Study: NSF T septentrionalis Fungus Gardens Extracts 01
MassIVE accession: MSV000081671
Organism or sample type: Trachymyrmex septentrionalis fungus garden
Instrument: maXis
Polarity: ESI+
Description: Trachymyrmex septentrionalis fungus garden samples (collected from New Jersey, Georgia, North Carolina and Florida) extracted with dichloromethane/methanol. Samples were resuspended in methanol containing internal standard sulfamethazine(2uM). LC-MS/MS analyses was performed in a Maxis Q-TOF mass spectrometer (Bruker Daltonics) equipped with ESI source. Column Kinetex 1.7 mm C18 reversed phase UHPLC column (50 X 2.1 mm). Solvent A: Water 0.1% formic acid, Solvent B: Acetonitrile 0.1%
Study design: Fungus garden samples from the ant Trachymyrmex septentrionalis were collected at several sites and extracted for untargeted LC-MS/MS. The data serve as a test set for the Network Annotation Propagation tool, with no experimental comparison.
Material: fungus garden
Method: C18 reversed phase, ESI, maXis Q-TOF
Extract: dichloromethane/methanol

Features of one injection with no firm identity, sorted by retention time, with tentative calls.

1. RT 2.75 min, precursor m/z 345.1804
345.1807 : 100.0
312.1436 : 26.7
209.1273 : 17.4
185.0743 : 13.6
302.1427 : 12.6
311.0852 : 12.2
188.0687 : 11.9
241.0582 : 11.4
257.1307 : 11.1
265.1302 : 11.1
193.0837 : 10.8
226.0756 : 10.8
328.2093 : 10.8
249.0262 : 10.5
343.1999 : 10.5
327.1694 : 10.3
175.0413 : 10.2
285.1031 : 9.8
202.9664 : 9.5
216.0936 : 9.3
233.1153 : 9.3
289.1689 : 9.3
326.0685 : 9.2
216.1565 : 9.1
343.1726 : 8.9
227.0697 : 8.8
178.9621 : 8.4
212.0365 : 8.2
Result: Ion formula probably C19H25N2O4+.

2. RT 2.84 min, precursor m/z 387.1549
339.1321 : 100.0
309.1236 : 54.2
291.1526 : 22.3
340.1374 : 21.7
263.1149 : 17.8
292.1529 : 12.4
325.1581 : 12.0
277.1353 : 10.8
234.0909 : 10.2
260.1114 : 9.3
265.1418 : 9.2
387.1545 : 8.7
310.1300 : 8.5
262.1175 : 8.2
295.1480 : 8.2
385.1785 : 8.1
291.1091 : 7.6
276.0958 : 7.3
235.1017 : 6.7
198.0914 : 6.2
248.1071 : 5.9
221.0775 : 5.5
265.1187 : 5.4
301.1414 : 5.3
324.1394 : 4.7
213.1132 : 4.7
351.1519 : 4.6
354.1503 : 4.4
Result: Ion formula probably C20H23N2O6+. (p = 0.57).
Fragment ions: 198.0914: C13H12NO+; 221.0775: C7H13N2O6+; 234.0909: C16H12NO+; 248.1071: C17H14NO+; 260.1114: C11H18NO6+; 263.1149: C14H17NO4+•; 309.1236: C18H17N2O3+ (loss of C2H6O3); 339.1321: C19H19N2O4+ (loss of CH4O2); 387.1545: precursor

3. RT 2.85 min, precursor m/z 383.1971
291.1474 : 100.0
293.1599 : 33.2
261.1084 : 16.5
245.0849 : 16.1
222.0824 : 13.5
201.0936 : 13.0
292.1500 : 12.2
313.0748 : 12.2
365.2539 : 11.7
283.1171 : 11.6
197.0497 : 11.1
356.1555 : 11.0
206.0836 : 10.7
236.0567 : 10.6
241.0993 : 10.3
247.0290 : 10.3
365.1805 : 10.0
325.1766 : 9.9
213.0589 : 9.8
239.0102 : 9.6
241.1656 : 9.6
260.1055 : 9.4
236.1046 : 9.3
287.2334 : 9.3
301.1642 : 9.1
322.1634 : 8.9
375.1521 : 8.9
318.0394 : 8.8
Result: Ion formula probably C22H27N2O4+. This scan alone may not settle the call.

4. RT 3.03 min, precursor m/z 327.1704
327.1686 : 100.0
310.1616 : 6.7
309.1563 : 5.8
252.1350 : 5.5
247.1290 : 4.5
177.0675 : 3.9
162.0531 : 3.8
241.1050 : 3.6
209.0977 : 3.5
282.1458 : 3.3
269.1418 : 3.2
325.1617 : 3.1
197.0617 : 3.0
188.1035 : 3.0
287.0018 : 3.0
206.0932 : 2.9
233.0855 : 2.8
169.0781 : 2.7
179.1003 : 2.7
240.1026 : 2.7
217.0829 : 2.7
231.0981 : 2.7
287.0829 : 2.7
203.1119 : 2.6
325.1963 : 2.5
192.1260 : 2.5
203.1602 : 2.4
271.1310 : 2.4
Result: Ion formula probably C19H23N2O3+.

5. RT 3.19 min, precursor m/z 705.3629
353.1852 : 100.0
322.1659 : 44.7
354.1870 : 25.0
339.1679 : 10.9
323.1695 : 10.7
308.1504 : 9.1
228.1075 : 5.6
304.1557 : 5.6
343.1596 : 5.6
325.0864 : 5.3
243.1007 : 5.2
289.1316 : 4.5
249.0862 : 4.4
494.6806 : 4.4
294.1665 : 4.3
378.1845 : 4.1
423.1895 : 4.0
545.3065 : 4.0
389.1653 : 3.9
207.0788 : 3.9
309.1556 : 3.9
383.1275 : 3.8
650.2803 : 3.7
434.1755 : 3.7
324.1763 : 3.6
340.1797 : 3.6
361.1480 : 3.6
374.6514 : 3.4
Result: Ion formula probably C42H49N4O6+. (p = 0.52).
Fragment ions: 243.1007: C15H15O3+; 249.0862: C12H13N2O4+; 294.1665: C11H24N3O6+; 308.1504: C16H22NO5+; 322.1659: C17H24NO5+; 325.0864: C22H13O3+; 339.1679: C17H25NO6+•; 343.1596: C14H23N4O6+; 353.1852: C21H25N2O3+; 378.1845: C27H24NO+; 423.1895: C24H27N2O5+

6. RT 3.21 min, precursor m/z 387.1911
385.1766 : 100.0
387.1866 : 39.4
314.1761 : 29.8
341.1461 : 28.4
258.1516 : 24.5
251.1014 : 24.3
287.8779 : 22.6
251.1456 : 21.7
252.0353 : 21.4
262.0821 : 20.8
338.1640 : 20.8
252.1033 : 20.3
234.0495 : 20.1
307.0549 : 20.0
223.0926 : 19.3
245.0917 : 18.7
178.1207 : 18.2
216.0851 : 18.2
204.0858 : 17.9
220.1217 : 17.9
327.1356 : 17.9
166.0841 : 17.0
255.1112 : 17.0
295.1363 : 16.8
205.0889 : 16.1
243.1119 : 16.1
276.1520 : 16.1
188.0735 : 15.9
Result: Ion formula probably C21H27N2O5+.

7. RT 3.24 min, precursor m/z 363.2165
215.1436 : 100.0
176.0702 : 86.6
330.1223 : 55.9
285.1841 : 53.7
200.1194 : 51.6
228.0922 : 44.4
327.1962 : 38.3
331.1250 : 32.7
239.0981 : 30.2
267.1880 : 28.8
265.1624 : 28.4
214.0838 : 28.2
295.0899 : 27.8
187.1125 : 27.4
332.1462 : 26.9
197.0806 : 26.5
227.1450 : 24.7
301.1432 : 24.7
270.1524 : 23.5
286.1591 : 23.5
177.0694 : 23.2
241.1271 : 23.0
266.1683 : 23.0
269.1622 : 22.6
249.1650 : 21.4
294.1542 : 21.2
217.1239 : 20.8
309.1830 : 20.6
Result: Ion formula probably C21H31O5+. Some main peaks are unassigned, so the spectrum may be mixed.

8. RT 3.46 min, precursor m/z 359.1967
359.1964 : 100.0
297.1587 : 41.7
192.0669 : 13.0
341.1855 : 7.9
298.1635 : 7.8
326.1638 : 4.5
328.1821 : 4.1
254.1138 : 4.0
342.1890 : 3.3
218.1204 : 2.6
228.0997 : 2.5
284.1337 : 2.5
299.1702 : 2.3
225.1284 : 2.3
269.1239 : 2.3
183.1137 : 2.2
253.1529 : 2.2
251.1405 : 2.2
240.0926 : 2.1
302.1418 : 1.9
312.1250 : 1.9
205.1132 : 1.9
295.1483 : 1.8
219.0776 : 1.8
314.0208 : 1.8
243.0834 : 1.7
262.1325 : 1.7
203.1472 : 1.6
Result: Ion formula probably C20H27N2O4+. (p = 0.64).
Fragment ions: 297.1587: C18H21N2O2+ (loss of C2H6O2); 341.1855: C20H25N2O3+ (loss of H2O); 359.1964: precursor
